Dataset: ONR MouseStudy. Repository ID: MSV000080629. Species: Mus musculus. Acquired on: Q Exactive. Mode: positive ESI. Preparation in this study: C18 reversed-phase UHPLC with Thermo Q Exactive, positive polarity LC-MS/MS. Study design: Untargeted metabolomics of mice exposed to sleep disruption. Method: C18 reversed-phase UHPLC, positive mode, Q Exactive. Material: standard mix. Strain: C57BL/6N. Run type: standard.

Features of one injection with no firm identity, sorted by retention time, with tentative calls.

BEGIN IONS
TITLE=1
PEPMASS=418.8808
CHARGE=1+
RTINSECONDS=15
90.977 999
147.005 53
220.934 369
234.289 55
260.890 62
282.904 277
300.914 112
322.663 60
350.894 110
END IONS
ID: Reads as inorganic or metal-containing ion. Confidence 0.80.

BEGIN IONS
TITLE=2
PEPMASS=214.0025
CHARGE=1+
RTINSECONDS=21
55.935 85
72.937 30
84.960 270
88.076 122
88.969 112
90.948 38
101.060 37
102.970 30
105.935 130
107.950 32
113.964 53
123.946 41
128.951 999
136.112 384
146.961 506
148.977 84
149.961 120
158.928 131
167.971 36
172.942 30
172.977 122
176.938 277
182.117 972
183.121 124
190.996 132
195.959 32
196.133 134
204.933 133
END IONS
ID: Reads as inorganic or metal-containing ion. Confidence 0.80.

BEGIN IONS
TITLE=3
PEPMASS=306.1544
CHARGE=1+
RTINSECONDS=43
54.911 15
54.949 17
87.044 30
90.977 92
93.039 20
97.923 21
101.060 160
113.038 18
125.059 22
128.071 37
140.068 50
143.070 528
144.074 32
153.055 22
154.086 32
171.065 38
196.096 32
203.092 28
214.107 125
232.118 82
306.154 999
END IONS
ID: Ranked ion formulas (unconfirmed): C13H24NO7+, score 0.48. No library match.

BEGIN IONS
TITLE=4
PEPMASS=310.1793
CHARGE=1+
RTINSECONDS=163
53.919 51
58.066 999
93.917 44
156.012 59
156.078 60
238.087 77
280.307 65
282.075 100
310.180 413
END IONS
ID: Composition C20H24NO2+; not identified further. This scan alone may not settle the call. Confidence 0.91.

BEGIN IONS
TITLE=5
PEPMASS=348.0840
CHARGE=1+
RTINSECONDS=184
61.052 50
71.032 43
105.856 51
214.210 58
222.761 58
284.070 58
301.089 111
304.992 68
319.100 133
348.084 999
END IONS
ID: Tentative composition C18H15NNaO5+. Another ion of the same compound would help confirm this.

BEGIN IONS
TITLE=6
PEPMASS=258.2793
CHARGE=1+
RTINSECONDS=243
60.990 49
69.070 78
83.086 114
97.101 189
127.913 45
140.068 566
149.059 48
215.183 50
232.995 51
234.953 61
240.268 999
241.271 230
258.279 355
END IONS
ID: Losses from the precursor: H2O to 240.268. C16H36NO+; most likely C16H35NO as [M+H]+. No structure assigned. This scan alone may not settle the call. Confidence 0.92.
Chance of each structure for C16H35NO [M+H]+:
1-aminohexadecan-2-ol, CCCCCCCCCCCCCCC(O)CN, p=0.20
none of these, p=0.80

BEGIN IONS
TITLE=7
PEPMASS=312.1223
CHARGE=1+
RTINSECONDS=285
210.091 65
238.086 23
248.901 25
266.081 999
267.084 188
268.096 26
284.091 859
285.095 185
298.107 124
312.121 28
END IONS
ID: Losses from the precursor: C2H4 to 284.091, C2H6O to 266.081. Composition C18H18NO4+; not identified further. This scan alone may not settle the call. Confidence 0.96.
